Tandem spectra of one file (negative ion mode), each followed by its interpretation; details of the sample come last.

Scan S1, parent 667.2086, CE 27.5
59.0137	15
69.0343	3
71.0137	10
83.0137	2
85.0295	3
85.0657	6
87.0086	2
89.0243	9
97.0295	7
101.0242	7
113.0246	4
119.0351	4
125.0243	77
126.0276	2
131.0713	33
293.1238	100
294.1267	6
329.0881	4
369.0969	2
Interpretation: Tentative composition C27H39O19-.
Peaks: 59.0137 = C2H3O2-; 71.0137 = C3H3O2-; 85.0657 = C5H9O-; 89.0243 = C3H5O3-; 97.0295 = C5H5O2-; 101.0242 = C4H5O3-; 113.0246 = C5H5O3-; 119.0351 = C4H7O4-; 125.0243 = C6H5O3-; 131.0713 = C6H11O3-; 293.1238 = C12H21O8-

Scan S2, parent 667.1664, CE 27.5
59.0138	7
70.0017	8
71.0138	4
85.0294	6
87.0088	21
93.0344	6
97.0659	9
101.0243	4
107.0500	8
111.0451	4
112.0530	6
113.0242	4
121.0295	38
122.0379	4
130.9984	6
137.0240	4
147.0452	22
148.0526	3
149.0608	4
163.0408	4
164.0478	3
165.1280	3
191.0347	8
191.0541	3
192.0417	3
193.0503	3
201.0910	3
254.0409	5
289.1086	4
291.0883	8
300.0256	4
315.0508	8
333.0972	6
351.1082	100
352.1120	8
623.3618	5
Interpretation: By mass alone: 97.0659 C6H9O-, 93.0344 C6H5O-, 87.0088 C3H3O3-, 85.0294 C4H5O2-, 59.0138 C2H3O2-. Formula: undetermined. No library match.

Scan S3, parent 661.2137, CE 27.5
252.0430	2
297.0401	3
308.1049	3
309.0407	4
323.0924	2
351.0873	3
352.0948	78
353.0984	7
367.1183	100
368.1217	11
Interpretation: Ion C32H37O15-, likely [M-H]- of C32H38O15; structure open.
Peaks: 309.0407 = C17H9O6-; 352.0948 = C20H16O6-•; 367.1183 = C21H19O6-

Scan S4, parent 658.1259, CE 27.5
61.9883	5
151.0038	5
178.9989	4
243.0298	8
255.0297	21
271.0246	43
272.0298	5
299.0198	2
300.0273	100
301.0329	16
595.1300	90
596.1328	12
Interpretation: Tentative formulas, best first: C19H33NO22P- (score 0.16, explains 100%). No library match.

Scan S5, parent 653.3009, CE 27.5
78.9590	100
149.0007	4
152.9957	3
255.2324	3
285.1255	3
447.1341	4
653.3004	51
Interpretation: Tentative composition C33H51O9P2-.
Peaks: 78.9590 = O3P-; 149.0007 = C4H6O4P-; 447.1341 = C19H29O8P2-; 653.3004 = C33H51O9P2- (precursor)

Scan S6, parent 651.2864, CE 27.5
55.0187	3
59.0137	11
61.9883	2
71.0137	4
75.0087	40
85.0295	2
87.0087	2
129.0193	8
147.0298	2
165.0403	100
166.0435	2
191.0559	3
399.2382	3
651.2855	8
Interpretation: Tentative formulas, best first: C29H47O16- (score 0.88, explains 93%). Under C29H47O16-: main product ions: 165.0403 C5H9O6-, 129.0193 C5H5O4-, 75.0087 C2H3O3-, 59.0137 C2H3O2-. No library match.

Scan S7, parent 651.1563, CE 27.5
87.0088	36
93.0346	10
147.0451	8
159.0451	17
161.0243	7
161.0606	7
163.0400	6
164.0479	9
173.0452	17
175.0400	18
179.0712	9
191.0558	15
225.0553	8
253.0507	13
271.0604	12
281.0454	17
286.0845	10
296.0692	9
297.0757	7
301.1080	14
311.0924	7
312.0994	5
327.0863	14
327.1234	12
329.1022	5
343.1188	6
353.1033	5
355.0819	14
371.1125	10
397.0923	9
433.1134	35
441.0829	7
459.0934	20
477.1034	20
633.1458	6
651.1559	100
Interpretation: Tentative composition C29H31O17-.
Peaks: 87.0088 = C3H3O3-; 93.0346 = C6H5O-; 147.0451 = C9H7O2-; 159.0451 = C10H7O2-; 161.0243 = C9H5O3-; 161.0606 = C10H9O2-; 163.0400 = C9H7O3-; 164.0479 = C9H8O3-•; 173.0452 = C7H9O5-; 175.0400 = C10H7O3-; 179.0712 = C10H11O3-; 191.0558 = C7H11O6-; 225.0553 = C14H9O3-; 253.0507 = C15H9O4-; 281.0454 = C16H9O5-; 286.0845 = C16H14O5-•; 296.0692 = C17H12O5-•; 301.1080 = C17H17O5-; 311.0924 = C18H15O5-; 327.1234 = C19H19O5-; 343.1188 = C19H19O6-; 353.1033 = C20H17O6-; 355.0819 = C19H15O7-; 397.0923 = C21H17O8-; 433.1134 = C21H21O10-; 441.0829 = C22H17O10-; 459.0934 = C22H19O11-; 477.1034 = C22H21O12-; 633.1458 = C29H29O16- loss of H2O; 651.1559 = C29H31O17- (precursor)

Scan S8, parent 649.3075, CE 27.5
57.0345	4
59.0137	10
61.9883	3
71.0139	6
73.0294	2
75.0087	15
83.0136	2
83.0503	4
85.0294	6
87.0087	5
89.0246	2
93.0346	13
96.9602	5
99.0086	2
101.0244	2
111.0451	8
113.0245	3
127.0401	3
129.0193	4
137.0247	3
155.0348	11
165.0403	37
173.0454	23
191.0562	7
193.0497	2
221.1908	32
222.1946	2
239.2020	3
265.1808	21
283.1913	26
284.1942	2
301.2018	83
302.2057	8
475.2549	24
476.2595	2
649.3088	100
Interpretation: Tentative formulas, best first: C30H49O15- (score 0.90, explains 97%). Under C30H49O15-: fragment formulas: 475.2549 C23H39O10-, 301.2018 C16H29O5-, 283.1913 C16H27O4-, 265.1808 C16H25O3-, 221.1908 C15H25O-, 191.0562 C7H11O6-, 173.0454 C7H9O5-, 165.0403 C5H9O6-, 155.0348 C7H7O4-, 129.0193 C5H5O4-, 111.0451 C6H7O2-, 93.0346 C6H5O-, 87.0087 C3H3O3-, 85.0294 C4H5O2-, 83.0503 C5H7O-, 75.0087 C2H3O3-, 71.0139 C3H3O2-, 59.0137 C2H3O2-, 57.0345 C3H5O-. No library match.

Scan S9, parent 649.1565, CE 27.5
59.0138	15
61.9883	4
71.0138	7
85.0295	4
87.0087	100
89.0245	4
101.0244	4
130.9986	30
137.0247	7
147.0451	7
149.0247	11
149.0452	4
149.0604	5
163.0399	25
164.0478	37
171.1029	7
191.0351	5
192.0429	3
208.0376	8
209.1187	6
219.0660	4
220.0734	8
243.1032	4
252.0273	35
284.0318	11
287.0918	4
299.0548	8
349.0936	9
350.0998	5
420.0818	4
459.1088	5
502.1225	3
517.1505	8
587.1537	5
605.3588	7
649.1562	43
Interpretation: By mass alone: 171.1029 C9H15O3-, 87.0087 C3H3O3-, 71.0138 C3H3O2-, 59.0138 C2H3O2-. Formula: undetermined. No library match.

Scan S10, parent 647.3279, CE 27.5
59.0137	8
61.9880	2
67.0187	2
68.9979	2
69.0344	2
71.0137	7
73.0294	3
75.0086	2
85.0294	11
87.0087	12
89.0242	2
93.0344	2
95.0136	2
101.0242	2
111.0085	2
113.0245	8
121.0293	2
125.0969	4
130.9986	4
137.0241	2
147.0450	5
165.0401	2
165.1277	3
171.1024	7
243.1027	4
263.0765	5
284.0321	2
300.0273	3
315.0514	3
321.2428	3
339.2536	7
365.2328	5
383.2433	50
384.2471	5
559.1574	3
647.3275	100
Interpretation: Tentative composition C31H51O14-.
Peaks: 59.0137 = C2H3O2-; 67.0187 = C4H3O-; 68.9979 = C3HO2-; 71.0137 = C3H3O2-; 73.0294 = C3H5O2-; 75.0086 = C2H3O3-; 85.0294 = C4H5O2-; 87.0087 = C3H3O3-; 89.0242 = C3H5O3-; 95.0136 = C5H3O2-; 111.0085 = C5H3O3-; 113.0245 = C5H5O3-; 121.0293 = C7H5O2-; 125.0969 = C8H13O-; 130.9986 = C4H3O5-; 137.0241 = C7H5O3-; 147.0450 = C9H7O2-; 165.0401 = C5H9O6-; 171.1024 = C9H15O3-; 243.1027 = C15H15O3-; 315.0514 = C16H11O7-; 339.2536 = C20H35O4-; 365.2328 = C21H33O5-; 383.2433 = C21H35O6-; 647.3275 = C31H51O14- (precursor)

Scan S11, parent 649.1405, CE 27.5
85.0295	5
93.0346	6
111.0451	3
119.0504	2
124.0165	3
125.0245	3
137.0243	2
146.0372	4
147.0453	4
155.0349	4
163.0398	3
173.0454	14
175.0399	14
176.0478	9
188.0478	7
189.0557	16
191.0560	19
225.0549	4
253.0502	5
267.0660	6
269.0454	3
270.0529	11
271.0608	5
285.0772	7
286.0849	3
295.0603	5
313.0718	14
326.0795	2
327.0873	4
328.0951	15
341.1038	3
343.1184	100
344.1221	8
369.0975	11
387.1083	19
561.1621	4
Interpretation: Tentative composition C29H29O17-.
Peaks: 85.0295 = C4H5O2-; 93.0346 = C6H5O-; 155.0349 = C7H7O4-; 173.0454 = C7H9O5-; 175.0399 = C10H7O3-; 189.0557 = C11H9O3-; 191.0560 = C7H11O6-; 253.0502 = C15H9O4-; 267.0660 = C16H11O4-; 270.0529 = C15H10O5-•; 271.0608 = C15H11O5-; 285.0772 = C16H13O5-; 313.0718 = C17H13O6-; 328.0951 = C18H16O6-•; 343.1184 = C19H19O6-; 369.0975 = C20H17O7-; 387.1083 = C20H19O8-

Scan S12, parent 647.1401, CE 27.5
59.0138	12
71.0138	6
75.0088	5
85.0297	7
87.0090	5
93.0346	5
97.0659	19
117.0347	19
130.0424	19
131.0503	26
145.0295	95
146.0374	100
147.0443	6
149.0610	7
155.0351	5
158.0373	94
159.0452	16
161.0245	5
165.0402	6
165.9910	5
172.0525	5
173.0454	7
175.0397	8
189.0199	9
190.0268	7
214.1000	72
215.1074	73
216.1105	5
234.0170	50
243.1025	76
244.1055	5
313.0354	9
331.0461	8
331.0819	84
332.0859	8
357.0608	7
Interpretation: Tentative formulas, best first: C33H27O14- (score 0.70, explains 98%). Top candidate: [M-H]- of C33H28O14. Under C33H27O14-: fragment formulas: 331.0819 C17H15O7-, 331.0461 C16H11O8-, 313.0354 C16H9O7-, 243.1025 C15H15O3-, 215.1074 C14H15O2-, 175.0397 C10H7O3-, 173.0454 C7H9O5-, 165.0402 C5H9O6-, 161.0245 C9H5O3-, 159.0452 C10H7O2-, 155.0351 C7H7O4-, 149.0610 C9H9O2-, 145.0295 C9H5O2-, 131.0503 C9H7O-, 117.0347 C8H5O-, 97.0659 C6H9O-, 93.0346 C6H5O-, 87.0090 C3H3O3-, 85.0297 C4H5O2-, 75.0088 C2H3O3-, 71.0138 C3H3O2-, 59.0138 C2H3O2-. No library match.

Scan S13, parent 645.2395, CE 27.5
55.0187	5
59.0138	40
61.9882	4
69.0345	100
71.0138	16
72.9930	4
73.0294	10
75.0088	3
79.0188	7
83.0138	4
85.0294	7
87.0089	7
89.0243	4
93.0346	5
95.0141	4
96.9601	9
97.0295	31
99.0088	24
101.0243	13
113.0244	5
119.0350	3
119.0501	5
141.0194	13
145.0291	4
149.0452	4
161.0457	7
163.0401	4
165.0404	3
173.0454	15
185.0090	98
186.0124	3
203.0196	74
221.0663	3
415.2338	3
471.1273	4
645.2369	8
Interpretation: Tentative composition C29H41O16-.
Peaks: 55.0187 = C3H3O-; 59.0138 = C2H3O2-; 69.0345 = C4H5O-; 71.0138 = C3H3O2-; 72.9930 = C2HO3-; 73.0294 = C3H5O2-; 79.0188 = C5H3O-; 83.0138 = C4H3O2-; 85.0294 = C4H5O2-; 87.0089 = C3H3O3-; 93.0346 = C6H5O-; 95.0141 = C5H3O2-; 97.0295 = C5H5O2-; 99.0088 = C4H3O3-; 101.0243 = C4H5O3-; 113.0244 = C5H5O3-; 119.0501 = C8H7O-; 141.0194 = C6H5O4-; 145.0291 = C9H5O2-; 149.0452 = C5H9O5-; 161.0457 = C6H9O5-; 173.0454 = C7H9O5-; 185.0090 = C7H5O6-; 203.0196 = C7H7O7-; 645.2369 = C29H41O16- (precursor)

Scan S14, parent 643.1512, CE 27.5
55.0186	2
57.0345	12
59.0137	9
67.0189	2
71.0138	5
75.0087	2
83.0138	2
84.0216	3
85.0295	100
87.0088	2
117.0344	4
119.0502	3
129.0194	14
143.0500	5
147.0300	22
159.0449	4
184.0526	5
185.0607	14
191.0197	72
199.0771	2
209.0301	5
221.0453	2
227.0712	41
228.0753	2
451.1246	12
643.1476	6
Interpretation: Tentative composition C27H31O18-.
Peaks: 57.0345 = C3H5O-; 59.0137 = C2H3O2-; 71.0138 = C3H3O2-; 85.0295 = C4H5O2-; 129.0194 = C5H5O4-; 143.0500 = C10H7O-; 147.0300 = C5H7O5-; 185.0607 = C12H9O2-; 191.0197 = C6H7O7-; 209.0301 = C6H9O8-; 227.0712 = C14H11O3-; 451.1246 = C21H23O11-; 643.1476 = C27H31O18- (precursor)

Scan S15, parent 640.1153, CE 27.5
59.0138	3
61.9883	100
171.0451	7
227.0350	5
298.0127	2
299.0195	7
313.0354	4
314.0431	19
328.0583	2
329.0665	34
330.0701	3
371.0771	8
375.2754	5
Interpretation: Tentative formulas, best first: C26H26NO18- (score 0.82, explains 93%). Under C26H26NO18-: fragment formulas: 371.0771 C19H15O8-, 329.0665 C17H13O7-, 313.0354 C16H9O7-, 227.0350 C13H7O4-, 171.0451 C11H7O2-. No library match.

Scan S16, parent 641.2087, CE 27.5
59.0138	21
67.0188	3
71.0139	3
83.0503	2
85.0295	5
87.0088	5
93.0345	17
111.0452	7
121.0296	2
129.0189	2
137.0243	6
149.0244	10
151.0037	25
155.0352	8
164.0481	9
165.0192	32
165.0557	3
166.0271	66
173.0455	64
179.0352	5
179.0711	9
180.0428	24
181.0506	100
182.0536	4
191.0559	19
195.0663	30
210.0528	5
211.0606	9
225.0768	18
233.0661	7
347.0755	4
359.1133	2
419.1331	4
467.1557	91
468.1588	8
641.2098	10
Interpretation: Tentative composition C29H37O16-.
Peaks: 59.0138 = C2H3O2-; 85.0295 = C4H5O2-; 87.0088 = C3H3O3-; 93.0345 = C6H5O-; 111.0452 = C6H7O2-; 137.0243 = C7H5O3-; 149.0244 = C8H5O3-; 155.0352 = C7H7O4-; 165.0192 = C8H5O4-; 166.0271 = C8H6O4-•; 173.0455 = C7H9O5-; 179.0352 = C9H7O4-; 179.0711 = C10H11O3-; 180.0428 = C9H8O4-•; 181.0506 = C9H9O4-; 191.0559 = C7H11O6-; 195.0663 = C10H11O4-; 211.0606 = C10H11O5-; 225.0768 = C11H13O5-; 233.0661 = C9H13O7-; 467.1557 = C22H27O11-; 641.2098 = C29H37O16- (precursor)
